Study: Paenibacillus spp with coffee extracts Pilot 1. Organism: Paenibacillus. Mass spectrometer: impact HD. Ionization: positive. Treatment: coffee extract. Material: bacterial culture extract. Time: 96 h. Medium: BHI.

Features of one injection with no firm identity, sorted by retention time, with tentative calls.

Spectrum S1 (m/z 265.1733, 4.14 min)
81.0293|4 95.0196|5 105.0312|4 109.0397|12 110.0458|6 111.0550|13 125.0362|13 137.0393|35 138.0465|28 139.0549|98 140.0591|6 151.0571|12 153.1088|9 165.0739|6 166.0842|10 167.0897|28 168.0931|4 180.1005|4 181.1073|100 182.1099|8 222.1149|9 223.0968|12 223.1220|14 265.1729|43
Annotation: Unknown.

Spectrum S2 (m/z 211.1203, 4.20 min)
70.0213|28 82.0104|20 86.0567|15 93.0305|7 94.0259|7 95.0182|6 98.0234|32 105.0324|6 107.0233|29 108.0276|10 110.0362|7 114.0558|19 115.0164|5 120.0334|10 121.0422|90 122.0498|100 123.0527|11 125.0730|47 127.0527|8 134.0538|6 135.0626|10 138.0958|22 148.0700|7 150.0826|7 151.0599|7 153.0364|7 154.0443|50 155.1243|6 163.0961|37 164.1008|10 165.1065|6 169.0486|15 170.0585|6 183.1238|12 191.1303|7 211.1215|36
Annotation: Precursor loses CO to 183.1238. Low-mass fragments fit 98.0234 C4H4NO2+.

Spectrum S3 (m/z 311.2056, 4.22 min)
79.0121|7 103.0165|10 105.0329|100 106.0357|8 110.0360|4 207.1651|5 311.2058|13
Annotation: Ion formula probably C14H31O7+. This spectrum alone may not be enough to confirm it.
Ranked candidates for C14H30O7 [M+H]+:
  10% CCC(CO)(COCCO)COCCOCCOCCO (in silico)
  5% CCC(CO)(CO)COCCOCCOCCOCCO
  85% not listed
Annotated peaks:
  311.2058 C14H31O7+ precursor
  105.0329 C7H5O+

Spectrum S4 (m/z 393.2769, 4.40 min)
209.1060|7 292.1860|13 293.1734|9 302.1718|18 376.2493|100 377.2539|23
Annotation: Precursor loses NH3 to 376.2493. Ranked ion formulas (unconfirmed): C22H37N2O4+ (33% of fragment height). If C22H37N2O4+: peaks explained: 376.2493 C22H34NO4+, 293.1734 C17H25O4+.

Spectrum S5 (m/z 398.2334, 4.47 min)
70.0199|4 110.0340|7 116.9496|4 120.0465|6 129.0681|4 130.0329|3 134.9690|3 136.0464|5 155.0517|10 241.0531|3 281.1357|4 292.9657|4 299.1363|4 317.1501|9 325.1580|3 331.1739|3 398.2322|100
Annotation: Ion formula probably C24H32NO4+. A better scan would help confirm this.

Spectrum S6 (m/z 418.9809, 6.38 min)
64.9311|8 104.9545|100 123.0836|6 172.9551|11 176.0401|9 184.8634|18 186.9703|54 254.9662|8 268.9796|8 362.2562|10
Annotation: Likely inorganic or metal-containing ion.

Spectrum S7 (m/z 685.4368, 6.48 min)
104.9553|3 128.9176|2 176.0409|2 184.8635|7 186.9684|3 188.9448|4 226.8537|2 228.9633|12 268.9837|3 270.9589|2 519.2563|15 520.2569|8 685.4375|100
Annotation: Composition C42H63NaO4P+; not identified further. Another ion of the same compound would help confirm this.

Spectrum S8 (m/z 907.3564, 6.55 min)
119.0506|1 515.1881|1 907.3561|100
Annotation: Ion formula probably C42H60NaO20+. A better scan would help confirm this.
Annotated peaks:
  907.3561 C42H60NaO20+ precursor
  515.1881 C25H32NaO10+

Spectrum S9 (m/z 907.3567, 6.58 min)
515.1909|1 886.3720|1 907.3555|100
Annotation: Ion formula probably C42H60NaO20+. A better scan would help confirm this.

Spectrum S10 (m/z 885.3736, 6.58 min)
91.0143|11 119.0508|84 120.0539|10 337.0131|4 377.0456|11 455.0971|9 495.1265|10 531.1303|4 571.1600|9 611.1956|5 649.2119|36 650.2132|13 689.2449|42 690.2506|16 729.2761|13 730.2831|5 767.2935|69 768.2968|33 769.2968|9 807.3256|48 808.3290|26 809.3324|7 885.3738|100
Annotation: Ion formula probably C42H61O20+. Another ion of the same compound would help confirm this.

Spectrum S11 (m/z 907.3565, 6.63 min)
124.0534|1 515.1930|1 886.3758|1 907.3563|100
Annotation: Ion formula probably C42H60NaO20+. A better scan would help confirm this.

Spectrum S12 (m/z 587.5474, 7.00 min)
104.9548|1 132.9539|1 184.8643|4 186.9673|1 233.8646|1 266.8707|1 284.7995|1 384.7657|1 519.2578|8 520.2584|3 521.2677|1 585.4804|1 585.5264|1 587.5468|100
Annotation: Likely inorganic or metal-containing ion. A better scan would help confirm this.

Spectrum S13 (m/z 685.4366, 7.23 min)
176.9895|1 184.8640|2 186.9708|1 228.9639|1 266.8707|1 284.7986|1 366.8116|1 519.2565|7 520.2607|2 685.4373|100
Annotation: Ion formula probably C42H63NaO4P+. Another ion of the same compound would help confirm this.

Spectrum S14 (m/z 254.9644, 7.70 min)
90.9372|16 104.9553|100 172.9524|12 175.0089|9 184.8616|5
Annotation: Likely inorganic or metal-containing ion.

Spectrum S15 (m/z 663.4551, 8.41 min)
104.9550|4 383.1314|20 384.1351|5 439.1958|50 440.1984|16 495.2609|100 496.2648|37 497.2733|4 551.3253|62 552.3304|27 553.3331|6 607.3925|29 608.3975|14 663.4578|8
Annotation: Ion formula probably C42H64O4P+. This spectrum alone may not be enough to confirm it.
